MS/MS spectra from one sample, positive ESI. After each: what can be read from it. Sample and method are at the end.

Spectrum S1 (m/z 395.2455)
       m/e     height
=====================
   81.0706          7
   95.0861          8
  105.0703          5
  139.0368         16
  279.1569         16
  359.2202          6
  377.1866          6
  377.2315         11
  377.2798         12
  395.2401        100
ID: Low-mass fragments fit 105.0703 C8H9+, 95.0861 C7H11+, 81.0706 C6H9+. Formula: undetermined. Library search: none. Retention time: 6.8 min.

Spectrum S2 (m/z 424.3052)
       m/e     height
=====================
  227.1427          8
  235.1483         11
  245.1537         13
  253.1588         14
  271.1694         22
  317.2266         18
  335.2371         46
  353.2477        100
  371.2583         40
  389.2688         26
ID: [M+NH4]+ of C24H38O5; best candidate, uncertain: 7-Ketodeoxycholic acid, CC(CCC(=O)O)C1CCC2C3C(=O)CC4CC(O)CCC4(C)C3CC(O)C12C. Class: Steroids and steroid derivatives. Confidence 0.66. Retention time: 6.8 min.
Possible structures for C24H38O5 [M+NH4]+ (probability): 7-Ketodeoxycholic acid, CC(CCC(=O)O)C1CCC2C3C(=O)CC4CC(O)CCC4(C)C3CC(O)C12C: 66% | something else: 34%
Annotated peaks: 389.2688: C24H37O4+ (H2O + NH3 lost) | 371.2583: C24H35O3+ (2 H2O + NH3 lost) | 353.2477: C24H33O2+ (H9NO3 lost) | 335.2371: C24H31O+ (H11NO4 lost) | 227.1427: C16H19O+

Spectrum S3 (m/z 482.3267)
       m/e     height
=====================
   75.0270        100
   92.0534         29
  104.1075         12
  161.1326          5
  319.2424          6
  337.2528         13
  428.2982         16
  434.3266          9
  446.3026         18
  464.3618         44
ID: [M+H]+ of C27H47NO4S; best candidate, uncertain: CSCCNC(=O)CCC(C)C1CCC2C3C(O)C(O)C4CC(O)CCC4(C)C3CCC12C. Confidence 0.56. Retention time: 6.8 min.
Possible structures for C27H47NO4S [M+H]+ (probability): CSCCNC(=O)CCC(C)C1CCC2C3C(O)C(O)C4CC(O)CCC4(C)C3CCC12C: 56% | CSCCNC(=O)CCC(C)C1CCC2C3C(O)CC4CC(O)CCC4(C)C3CC(O)C12C: 17% | something else: 27%
Annotated peaks: 434.3266: C26H44NO4+ (CH4S lost) | 428.2982: C27H42NOS+ (3 H2O lost) | 337.2528: C24H33O+ | 319.2424: C24H31+ | 161.1326: C12H17+ | 104.1075: C5H14NO+ | 92.0534: C3H10NS+ | 75.0270: C3H7S+

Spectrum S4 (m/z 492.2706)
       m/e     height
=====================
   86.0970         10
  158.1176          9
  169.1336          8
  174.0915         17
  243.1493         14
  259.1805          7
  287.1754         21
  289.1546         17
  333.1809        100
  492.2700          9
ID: Tentative composition C25H38N3O7+. Confidence 0.52. Retention time: 6.9 min.
Annotated peaks: 492.2700: precursor | 333.1809: C18H25N2O4+ | 289.1546: C16H21N2O3+ | 287.1754: C17H23N2O2+ | 259.1805: C16H23N2O+ | 243.1493: C15H19N2O+ | 174.0915: C11H12NO+ | 169.1336: C9H17N2O+ | 158.1176: C8H16NO2+ | 86.0970: C5H12N+

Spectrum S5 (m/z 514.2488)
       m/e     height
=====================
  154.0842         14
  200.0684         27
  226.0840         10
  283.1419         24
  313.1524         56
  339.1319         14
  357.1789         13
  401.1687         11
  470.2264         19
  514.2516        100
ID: Formula: undetermined. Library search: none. Retention time: 6.9 min.

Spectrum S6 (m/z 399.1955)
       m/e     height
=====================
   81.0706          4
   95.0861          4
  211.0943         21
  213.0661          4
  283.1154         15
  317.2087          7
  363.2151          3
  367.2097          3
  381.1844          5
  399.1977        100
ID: Mass differences fit H2O to 381.1844. Low-mass fragments fit 95.0861 C7H11+, 81.0706 C6H9+. Formula: undetermined. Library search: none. Retention time: 6.9 min.

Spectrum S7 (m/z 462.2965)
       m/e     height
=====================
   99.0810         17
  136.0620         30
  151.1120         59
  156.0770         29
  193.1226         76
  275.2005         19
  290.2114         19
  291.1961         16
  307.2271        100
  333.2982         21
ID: Low-mass fragments fit 156.0770 C6H10N3O2+, 151.1120 C10H15O+, 136.0620 C5H6N5+, 99.0810 C6H11O+. Often a marker: 136.0620 (protonated adenine); isomers are possible. Candidate ion formulas, none certain: C25H40N3O5+, score 0.42. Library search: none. Retention time: 6.9 min.

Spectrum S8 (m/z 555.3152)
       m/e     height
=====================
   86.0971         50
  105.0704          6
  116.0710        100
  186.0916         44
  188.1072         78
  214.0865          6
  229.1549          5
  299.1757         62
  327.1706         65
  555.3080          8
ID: Low-mass fragments fit 116.0710 C5H10NO2+, 105.0704 C8H9+, 86.0971 C5H12N+. Often a marker: 86.0971 (leucine or isoleucine immonium); isomers are possible. Formula: undetermined. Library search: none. Retention time: 6.9 min.

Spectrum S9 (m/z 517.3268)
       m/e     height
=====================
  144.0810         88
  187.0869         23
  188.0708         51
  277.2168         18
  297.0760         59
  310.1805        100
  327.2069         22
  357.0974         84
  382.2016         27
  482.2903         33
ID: C29H45N2O6+; most likely C29H44N2O6 as [M+H]+. No structure assigned. Class: Carboxylic acids and derivatives. A better scan would help confirm this. Confidence 0.90. Retention time: 7.0 min.
Annotated peaks: 482.2903: C29H40NO5+ (H2O + NH3 lost) | 327.2069: C20H27N2O2+ | 310.1805: C20H24NO2+ | 277.2168: C18H29O2+ | 188.0708: C11H10NO2+ | 187.0869: C11H11N2O+ | 144.0810: C10H10N+

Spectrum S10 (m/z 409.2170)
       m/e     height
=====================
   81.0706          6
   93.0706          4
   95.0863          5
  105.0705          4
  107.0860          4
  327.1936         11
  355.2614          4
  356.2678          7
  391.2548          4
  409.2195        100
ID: Low-mass fragments fit 107.0860 C8H11+, 105.0705 C8H9+, 95.0863 C7H11+, 93.0706 C7H9+, 81.0706 C6H9+. Formula: undetermined. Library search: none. Retention time: 7.0 min.

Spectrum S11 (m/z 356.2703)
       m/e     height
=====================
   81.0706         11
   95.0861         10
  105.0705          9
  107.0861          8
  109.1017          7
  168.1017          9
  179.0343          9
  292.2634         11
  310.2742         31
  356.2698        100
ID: Low-mass fragments fit 109.1017 C8H13+, 107.0861 C8H11+, 105.0705 C8H9+, 95.0861 C7H11+, 81.0706 C6H9+. Formula: undetermined. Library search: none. Retention time: 7.0 min.

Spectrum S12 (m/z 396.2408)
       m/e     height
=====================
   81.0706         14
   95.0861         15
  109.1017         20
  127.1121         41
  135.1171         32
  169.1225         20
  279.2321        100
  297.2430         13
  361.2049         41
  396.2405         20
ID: C18H38NO6S+; most likely C18H34O6S as [M+NH4]+. No structure assigned. Confidence 0.78. Retention time: 7.0 min.
Possible structures for C18H34O6S [M+NH4]+ (probability): 9-(3-heptyloxiran-2-yl)-9-sulfononanoic acid, CCCCCCCC1OC1C(CCCCCCCC(=O)O)S(=O)(=O)O: 4% | CCCCCCCC(=O)CC(CCCCCCCC(=O)O)S(=O)(=O)O (in silico): 4% | CCCCCCCC(=O)C(CCCCCCCCC(=O)O)S(=O)(=O)O (in silico): 3% | something else: 89%
Annotated peaks: 396.2405: precursor | 361.2049: C18H33O5S+ (H2O + NH3 lost) | 297.2430: C18H33O3+ (H5NO3S lost) | 169.1225: C10H17O2+ | 135.1171: C10H15+ | 127.1121: C8H15O+ | 109.1017: C8H13+ | 95.0861: C7H11+ | 81.0706: C6H9+

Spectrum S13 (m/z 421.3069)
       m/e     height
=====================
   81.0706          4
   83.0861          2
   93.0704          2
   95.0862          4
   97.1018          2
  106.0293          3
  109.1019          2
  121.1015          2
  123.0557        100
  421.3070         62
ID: Candidate ion formulas, none certain: C24H41N2O4+, score 0.69. If right, neutral C24H40N2O4, [M+H]+. Under C24H41N2O4+: fragment formulas: 123.0557 C6H7N2O+, 95.0862 C7H11+. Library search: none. Retention time: 7.0 min.

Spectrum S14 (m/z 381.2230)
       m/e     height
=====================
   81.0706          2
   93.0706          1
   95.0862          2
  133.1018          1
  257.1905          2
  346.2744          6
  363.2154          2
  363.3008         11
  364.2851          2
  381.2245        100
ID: Tentative composition C19H34NaO6+. Retention time: 7.0 min.

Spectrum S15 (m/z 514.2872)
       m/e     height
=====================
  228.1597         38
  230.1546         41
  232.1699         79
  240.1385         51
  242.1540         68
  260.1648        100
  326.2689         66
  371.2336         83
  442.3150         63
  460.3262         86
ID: Formula: undetermined. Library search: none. Retention time: 7.0 min.

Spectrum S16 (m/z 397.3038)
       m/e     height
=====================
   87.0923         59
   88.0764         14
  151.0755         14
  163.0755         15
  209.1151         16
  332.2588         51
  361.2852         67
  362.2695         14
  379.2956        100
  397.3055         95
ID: Tentative composition C22H41N2O4+. Confidence 0.89. Retention time: 7.0 min.
Annotated peaks: 397.3055: precursor | 379.2956: C22H39N2O3+ (H2O lost) | 362.2695: C22H36NO3+ (H2O + NH3 lost) | 361.2852: C22H37N2O2+ (2 H2O lost) | 332.2588: C21H34NO2+ (CH7NO2 lost) | 163.0755: C10H11O2+ | 151.0755: C9H11O2+ | 88.0764: C4H10NO+ | 87.0923: C4H11N2+

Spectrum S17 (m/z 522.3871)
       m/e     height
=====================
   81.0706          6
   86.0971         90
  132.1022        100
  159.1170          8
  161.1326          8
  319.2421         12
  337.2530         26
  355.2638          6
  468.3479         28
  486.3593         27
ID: Low-mass fragments fit 161.1326 C12H17+, 159.1170 C12H15+, 132.1022 C6H14NO2+, 86.0971 C5H12N+, 81.0706 C6H9+. Often a marker: 86.0971 (leucine or isoleucine immonium); isomers are possible. Formula: undetermined. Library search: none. Retention time: 7.0 min.

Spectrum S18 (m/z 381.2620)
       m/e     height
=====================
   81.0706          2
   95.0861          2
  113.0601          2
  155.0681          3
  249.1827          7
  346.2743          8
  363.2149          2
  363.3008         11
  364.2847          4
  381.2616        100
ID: Low-mass fragments fit 113.0601 C6H9O2+, 95.0861 C7H11+, 81.0706 C6H9+. Formula: undetermined. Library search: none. Retention time: 7.0 min.

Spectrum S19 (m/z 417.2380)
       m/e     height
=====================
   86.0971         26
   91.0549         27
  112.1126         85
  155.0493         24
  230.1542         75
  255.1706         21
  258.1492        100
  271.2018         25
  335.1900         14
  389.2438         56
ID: Mass differences fit CO to 389.2438. Low-mass fragments fit 112.1126 C7H14N+, 91.0549 C7H7+, 86.0971 C5H12N+. Often a marker: 91.0549 (benzyl or tropylium), 86.0971 (leucine or isoleucine immonium); isomers are possible. Candidate ion formulas, none certain: C23H33N2O5+, score 0.45. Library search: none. Retention time: 7.1 min.

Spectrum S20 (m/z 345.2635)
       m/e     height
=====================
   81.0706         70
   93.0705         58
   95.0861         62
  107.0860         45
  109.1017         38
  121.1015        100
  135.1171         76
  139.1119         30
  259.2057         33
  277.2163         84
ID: Tentatively the lipid FA 18:1;O3 methyl ester (C19H36O5, [M+H]+). Confidence 0.53. Retention time: 7.1 min.
Annotated peaks: 277.2163: C18H29O2+ (CH8O3 lost) | 259.2057: C18H27O+ (CH10O4 lost) | 139.1119: C9H15O+ | 135.1171: C10H15+ | 121.1015: C9H13+ | 109.1017: C8H13+ | 107.0860: C8H11+ | 95.0861: C7H11+ | 93.0705: C7H9+ | 81.0706: C6H9+

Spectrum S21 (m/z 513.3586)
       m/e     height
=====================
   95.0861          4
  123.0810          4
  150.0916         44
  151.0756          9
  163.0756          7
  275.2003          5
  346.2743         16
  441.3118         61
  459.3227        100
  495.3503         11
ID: Tentative composition C32H49O5+. The call may need more than this one scan. Retention time: 7.1 min.

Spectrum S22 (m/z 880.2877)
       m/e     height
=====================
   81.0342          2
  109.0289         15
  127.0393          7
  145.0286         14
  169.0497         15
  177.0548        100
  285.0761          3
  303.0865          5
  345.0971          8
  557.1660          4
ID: [M+NH4]+ of C40H46O21; a weak lead is COc1cc(C=CC(=O)OCC2OC(COC(C)=O)(OC3OC(COC(C)=O)C(O)C(OC(C)=O)C3OC(C)=O)C(OC(=O)C=Cc3ccc(O)c(OC)c3)C2O)ccc1O or something close to it. Class: Carboxylic acids and derivatives. Confidence 0.53. Retention time: 7.2 min.
Possible structures for C40H46O21 [M+NH4]+ (probability): COc1cc(C=CC(=O)OCC2OC(COC(C)=O)(OC3OC(COC(C)=O)C(OC(C)=O)C(O)C3OC(C)=O)C(OC(=O)C=Cc3ccc(O)c(OC)c3)C2O)ccc1O: 30% | COc1cc(C=CC(=O)OCC2OC(COC(C)=O)(OC3OC(COC(C)=O)C(O)C(OC(C)=O)C3OC(C)=O)C(OC(=O)C=Cc3ccc(O)c(OC)c3)C2O)ccc1O: 19% | COc1cc(C=CC(=O)OCC2OC(COC(C)=O)(OC3OC(COC(C)=O)C(OC(C)=O)C(OC(C)=O)C3O)C(OC(=O)C=Cc3ccc(O)c(OC)c3)C2O)ccc1O: 9% | something else: 42%
Annotated peaks: 345.0971: C18H17O7+ | 303.0865: C16H15O6+ | 177.0548: C10H9O3+ | 169.0497: C8H9O4+ | 145.0286: C9H5O2+ | 127.0393: C6H7O3+ | 109.0289: C6H5O2+

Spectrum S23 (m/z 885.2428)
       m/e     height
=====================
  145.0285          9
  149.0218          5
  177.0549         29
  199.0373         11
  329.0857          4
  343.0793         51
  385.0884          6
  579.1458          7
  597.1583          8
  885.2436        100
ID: [M+Na]+ of C40H46O21; a weak lead is COc1cc(C=CC(=O)OCC2OC(COC(C)=O)(OC3OC(COC(C)=O)C(O)C(OC(C)=O)C3OC(C)=O)C(OC(=O)C=Cc3ccc(O)c(OC)c3)C2O)ccc1O or something close to it. Class: Carboxylic acids and derivatives. Confidence 0.53. Retention time: 7.2 min.
Possible structures for C40H46O21 [M+Na]+ (probability): COc1cc(C=CC(=O)OCC2OC(COC(C)=O)(OC3OC(COC(C)=O)C(OC(C)=O)C(O)C3OC(C)=O)C(OC(=O)C=Cc3ccc(O)c(OC)c3)C2O)ccc1O: 30% | COc1cc(C=CC(=O)OCC2OC(COC(C)=O)(OC3OC(COC(C)=O)C(O)C(OC(C)=O)C3OC(C)=O)C(OC(=O)C=Cc3ccc(O)c(OC)c3)C2O)ccc1O: 19% | COc1cc(C=CC(=O)OCC2OC(COC(C)=O)(OC3OC(COC(C)=O)C(OC(C)=O)C(OC(C)=O)C3O)C(OC(=O)C=Cc3ccc(O)c(OC)c3)C2O)ccc1O: 12% | COc1cc(C=CC(=O)OCC2OC(CO)(OC3OC(COC(C)=O)C(OC(C)=O)C(OC(C)=O)C3OC(C)=O)C(OC(=O)C=Cc3ccc(O)c(OC)c3)C2O)ccc1O: 6% | something else: 33%
Annotated peaks: 885.2436: precursor | 597.1583: C28H30NaO13+ | 579.1458: C28H28NaO12+ | 343.0793: C16H16NaO7+ | 329.0857: C12H18NaO9+ | 199.0373: C10H8NaO3+ | 177.0549: C10H9O3+ | 149.0218: C6H6NaO3+ | 145.0285: C9H5O2+

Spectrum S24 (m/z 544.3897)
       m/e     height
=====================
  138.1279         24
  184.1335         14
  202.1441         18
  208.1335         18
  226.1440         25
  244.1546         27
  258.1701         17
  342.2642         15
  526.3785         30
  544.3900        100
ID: Mass differences fit H2O to 526.3785. Low-mass fragments fit 138.1279 C9H16N+. Formula: undetermined. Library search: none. Retention time: 7.2 min.

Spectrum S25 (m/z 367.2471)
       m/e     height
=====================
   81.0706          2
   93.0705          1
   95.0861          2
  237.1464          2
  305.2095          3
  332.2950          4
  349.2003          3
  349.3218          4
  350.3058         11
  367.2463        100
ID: Tentative composition C19H36NaO5+. Another ion of the same compound would help confirm this. Retention time: 7.2 min.

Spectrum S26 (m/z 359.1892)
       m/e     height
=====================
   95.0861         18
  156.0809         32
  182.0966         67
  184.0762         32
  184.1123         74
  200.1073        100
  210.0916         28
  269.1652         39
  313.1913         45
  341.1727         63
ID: Low-mass fragments fit 156.0809 C11H10N+, 95.0861 C7H11+. Formula: undetermined. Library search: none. Retention time: 7.3 min.

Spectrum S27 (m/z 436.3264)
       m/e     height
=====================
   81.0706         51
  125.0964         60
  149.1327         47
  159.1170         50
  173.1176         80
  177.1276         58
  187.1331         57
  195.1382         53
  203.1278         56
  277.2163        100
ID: C22H46NO7+; most likely C22H42O7 as [M+NH4]+. No structure assigned. Confidence 0.85. Retention time: 7.3 min.
Annotated peaks: 203.1278: C10H19O4+ | 195.1382: C12H19O2+ | 187.1331: C10H19O3+ | 177.1276: C12H17O+ | 173.1176: C9H17O3+ | 159.1170: C12H15+ | 149.1327: C11H17+ | 125.0964: C8H13O+ | 81.0706: C6H9+

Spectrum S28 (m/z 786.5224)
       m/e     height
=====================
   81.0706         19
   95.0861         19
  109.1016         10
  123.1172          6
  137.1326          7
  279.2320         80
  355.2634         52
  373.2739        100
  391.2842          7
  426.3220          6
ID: Low-mass fragments fit 137.1326 C10H17+, 123.1172 C9H15+, 109.1016 C8H13+, 95.0861 C7H11+, 81.0706 C6H9+. Formula: undetermined. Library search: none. Retention time: 7.3 min.

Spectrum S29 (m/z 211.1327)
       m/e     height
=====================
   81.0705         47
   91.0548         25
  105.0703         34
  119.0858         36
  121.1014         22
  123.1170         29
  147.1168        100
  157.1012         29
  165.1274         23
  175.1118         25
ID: Tentatively the lipid FA 12:2;O2 (C12H20O4, [M+H-H2O]+). Confidence 0.50. Retention time: 7.3 min.
Annotated peaks: 175.1118: C12H15O+ (2 H2O lost) | 165.1274: C11H17O+ (CH2O2 lost) | 157.1012: C12H13+ (3 H2O lost) | 147.1168: C11H15+ (CH2O2 + H2O lost) | 123.1170: C9H15+ (C3H4O3 lost) | 121.1014: C9H13+ (C3H6O3 lost) | 119.0858: C9H11+ (C3H8O3 lost) | 105.0703: C8H9+ | 91.0548: C7H7+ | 81.0705: C6H9+

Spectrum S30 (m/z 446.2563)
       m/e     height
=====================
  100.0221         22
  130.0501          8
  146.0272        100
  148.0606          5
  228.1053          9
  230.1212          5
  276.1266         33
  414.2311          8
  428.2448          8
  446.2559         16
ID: Candidate ion formulas, none certain: C22H40NO6S+, score 0.69. If right, neutral C22H39NO6S, [M+H]+. Under C22H40NO6S+: fragment formulas: 414.2311 C21H36NO5S+, 276.1266 C12H22NO4S+, 230.1212 C11H20NO2S+, 228.1053 C11H18NO2S+, 148.0606 C5H10NO4+, 146.0272 C5H8NO2S+, 130.0501 C5H8NO3+, 100.0221 C4H6NS+. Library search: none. Retention time: 7.3 min.

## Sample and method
Sample origin: Mus musculus
Acquired on: Q Exactive
Study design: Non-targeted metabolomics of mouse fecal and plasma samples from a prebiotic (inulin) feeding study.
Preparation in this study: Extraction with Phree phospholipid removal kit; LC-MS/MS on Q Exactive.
Material: feces
Treatment: inulin prebiotic
Extract: Phree phospholipid removal kit
Study: Plasma and Fecal Samples
